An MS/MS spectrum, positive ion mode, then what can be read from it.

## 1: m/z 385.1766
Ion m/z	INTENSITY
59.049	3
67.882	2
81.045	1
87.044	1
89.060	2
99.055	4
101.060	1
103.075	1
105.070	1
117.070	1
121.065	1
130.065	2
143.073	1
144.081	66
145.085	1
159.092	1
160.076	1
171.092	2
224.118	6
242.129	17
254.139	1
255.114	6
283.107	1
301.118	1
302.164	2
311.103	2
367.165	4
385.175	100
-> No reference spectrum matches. Formula: undetermined. By mass alone: 144.081 C10H10N+, 99.055 C4H7N2O+. tR 3.0 min.

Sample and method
Sample origin: Bacillus licheniformis
Mass spectrometer: Q Exactive Plus
Preparation in this study: Bacterial cultures extracted with ethyl acetate; Q Exactive Plus, electrospray positive mode.
Sample metadata: method: Q Exactive Plus, positive ESI; extract: ethyl acetate; material: bacterial culture extract from marine coral isolate
Title: 18 Bacterial Strains 03092020
Tags: marine, bacteria
Accession: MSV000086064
